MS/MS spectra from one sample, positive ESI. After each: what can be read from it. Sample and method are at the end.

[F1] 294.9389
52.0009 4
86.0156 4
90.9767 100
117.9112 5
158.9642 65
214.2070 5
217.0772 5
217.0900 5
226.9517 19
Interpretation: Reads as inorganic or metal-containing ion. It comes off at 3.0 min.

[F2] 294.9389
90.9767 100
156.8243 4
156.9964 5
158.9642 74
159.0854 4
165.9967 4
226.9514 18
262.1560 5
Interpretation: Reads as inorganic or metal-containing ion. It comes off at 3.8 min.

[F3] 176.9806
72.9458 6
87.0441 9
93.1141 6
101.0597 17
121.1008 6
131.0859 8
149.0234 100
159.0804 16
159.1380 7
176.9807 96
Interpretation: No confident formula. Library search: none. It comes off at 4.0 min.

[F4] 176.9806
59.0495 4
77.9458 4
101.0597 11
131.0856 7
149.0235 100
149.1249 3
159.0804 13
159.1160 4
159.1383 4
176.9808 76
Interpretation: No confident formula. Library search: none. It comes off at 3.2 min.

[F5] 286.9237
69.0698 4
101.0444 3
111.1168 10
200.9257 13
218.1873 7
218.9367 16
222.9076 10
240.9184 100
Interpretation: Reads as inorganic or metal-containing ion. It comes off at 3.2 min.

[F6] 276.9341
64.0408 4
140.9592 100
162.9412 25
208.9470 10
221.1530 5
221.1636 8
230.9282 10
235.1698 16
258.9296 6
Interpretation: Reads as inorganic or metal-containing ion. It comes off at 2.5 min.

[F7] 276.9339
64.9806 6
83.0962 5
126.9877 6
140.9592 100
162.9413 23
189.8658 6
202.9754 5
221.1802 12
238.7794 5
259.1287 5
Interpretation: Reads as inorganic or metal-containing ion. It comes off at 3.8 min.

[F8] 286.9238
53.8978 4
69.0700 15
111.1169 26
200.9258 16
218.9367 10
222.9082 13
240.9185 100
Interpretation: Reads as inorganic or metal-containing ion. It comes off at 2.5 min.

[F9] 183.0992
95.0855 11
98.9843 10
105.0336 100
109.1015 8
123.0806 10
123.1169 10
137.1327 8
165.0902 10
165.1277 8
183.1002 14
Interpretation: Tentative composition C8H16NaO3+. It comes off at 2.8 min.

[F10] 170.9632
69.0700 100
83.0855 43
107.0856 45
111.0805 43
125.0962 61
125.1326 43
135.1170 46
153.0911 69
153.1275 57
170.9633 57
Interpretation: No confident formula. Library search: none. It comes off at 2.9 min.

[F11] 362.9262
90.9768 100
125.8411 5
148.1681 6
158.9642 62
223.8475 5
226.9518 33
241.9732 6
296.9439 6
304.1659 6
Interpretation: Reads as inorganic or metal-containing ion. It comes off at 3.4 min.

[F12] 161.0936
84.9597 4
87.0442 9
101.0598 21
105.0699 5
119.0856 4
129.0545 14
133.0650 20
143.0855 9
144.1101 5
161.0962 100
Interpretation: Fragments with one fitting formula: 129.0545 C6H9O3+, 119.0856 C9H11+, 105.0699 C8H9+, 101.0598 C5H9O2+, 87.0442 C4H7O2+. No confident formula. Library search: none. It comes off at 3.4 min.

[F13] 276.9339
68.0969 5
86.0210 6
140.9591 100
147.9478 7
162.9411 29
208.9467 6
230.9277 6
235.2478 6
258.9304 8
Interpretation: Reads as inorganic or metal-containing ion. It comes off at 3.1 min.

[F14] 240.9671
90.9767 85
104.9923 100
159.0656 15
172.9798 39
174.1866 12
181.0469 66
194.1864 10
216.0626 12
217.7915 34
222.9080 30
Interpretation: Reads as salt cluster ion (C4H5O6Na4+). It comes off at 3.8 min.

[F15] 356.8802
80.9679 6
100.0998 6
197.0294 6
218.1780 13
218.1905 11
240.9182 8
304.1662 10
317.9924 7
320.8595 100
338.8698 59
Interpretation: Precursor loses H2O to 338.8698, 2 H2O to 320.8595. No confident formula. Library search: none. It comes off at 3.4 min.

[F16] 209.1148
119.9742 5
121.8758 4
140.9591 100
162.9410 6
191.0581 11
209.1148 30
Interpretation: Tentative composition C10H18NaO3+. Another ion of the same compound would help confirm this. Some main peaks are unassigned, so the spectrum may be mixed. It comes off at 3.8 min.

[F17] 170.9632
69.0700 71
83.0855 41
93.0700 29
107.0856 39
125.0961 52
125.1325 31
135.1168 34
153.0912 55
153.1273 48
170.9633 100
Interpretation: No confident formula. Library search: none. It comes off at 3.3 min.

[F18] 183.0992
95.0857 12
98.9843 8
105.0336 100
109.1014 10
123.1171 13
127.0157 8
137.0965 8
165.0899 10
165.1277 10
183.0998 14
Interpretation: Tentative composition C8H16NaO3+. Some main peaks are unassigned, so the spectrum may be mixed. It comes off at 3.2 min.

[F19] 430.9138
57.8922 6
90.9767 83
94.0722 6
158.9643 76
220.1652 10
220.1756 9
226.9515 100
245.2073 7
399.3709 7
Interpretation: Reads as inorganic or metal-containing ion. It comes off at 3.5 min.

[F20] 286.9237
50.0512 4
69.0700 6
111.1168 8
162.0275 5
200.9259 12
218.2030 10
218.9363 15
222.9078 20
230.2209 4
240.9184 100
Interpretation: Reads as inorganic or metal-containing ion. It comes off at 3.9 min.

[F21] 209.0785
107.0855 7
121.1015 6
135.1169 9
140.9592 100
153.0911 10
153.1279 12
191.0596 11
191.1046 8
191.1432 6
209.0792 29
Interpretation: Fragments with one fitting formula: 153.0911 C9H13O2+, 107.0855 C8H11+. No confident formula. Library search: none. It comes off at 2.5 min.

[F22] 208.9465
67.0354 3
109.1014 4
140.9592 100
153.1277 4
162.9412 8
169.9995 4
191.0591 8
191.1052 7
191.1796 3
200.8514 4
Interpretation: Reads as inorganic or metal-containing ion. It comes off at 3.2 min.

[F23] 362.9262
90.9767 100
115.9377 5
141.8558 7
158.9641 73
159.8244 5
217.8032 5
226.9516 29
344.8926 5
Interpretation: Reads as inorganic or metal-containing ion. It comes off at 3.8 min.

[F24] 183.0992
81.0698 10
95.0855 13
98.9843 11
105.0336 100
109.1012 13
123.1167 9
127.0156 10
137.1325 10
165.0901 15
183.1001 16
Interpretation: Tentative composition C8H16NaO3+. It comes off at 3.9 min.

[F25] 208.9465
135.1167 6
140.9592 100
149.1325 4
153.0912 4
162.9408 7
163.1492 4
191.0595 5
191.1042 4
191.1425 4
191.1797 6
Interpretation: Reads as inorganic or metal-containing ion. It comes off at 2.8 min.

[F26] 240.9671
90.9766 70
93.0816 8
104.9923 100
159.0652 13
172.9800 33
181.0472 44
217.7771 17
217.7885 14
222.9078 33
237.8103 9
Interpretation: Reads as salt cluster ion (C4H5O6Na4+). It comes off at 3.1 min.

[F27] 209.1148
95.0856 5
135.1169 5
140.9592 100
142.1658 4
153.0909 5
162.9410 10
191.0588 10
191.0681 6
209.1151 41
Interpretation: Tentative composition C10H18NaO3+. Another ion of the same compound would help confirm this. Some main peaks are unassigned, so the spectrum may be mixed. It comes off at 3.1 min.

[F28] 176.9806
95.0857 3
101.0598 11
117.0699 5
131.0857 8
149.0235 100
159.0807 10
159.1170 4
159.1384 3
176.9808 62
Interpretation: No confident formula. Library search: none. It comes off at 2.5 min.

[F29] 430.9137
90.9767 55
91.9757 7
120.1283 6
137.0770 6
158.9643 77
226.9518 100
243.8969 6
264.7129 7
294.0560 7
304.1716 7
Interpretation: Reads as inorganic or metal-containing ion. It comes off at 3.8 min.

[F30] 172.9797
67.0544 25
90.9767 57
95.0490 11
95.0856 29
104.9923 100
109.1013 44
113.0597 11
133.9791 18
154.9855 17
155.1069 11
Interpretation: Reads as salt cluster ion (C3H4O4Na3+). It comes off at 3.2 min.

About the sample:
Mass spectrometer: Q Exactive HF
Study design: Interlaboratory comparison of LC-MS/MS analysis of marine dissolved organic matter (DOM) and an algae extract. Samples include an algae extract, a marine DOM sample, and mixtures of the two at different ratios, with QC mix and water blanks.
Run type: blank
Method: positive mode LC-MS/MS, Q Exactive HF
Data set: DOM Interlab-LCMS 2021 - Lab24
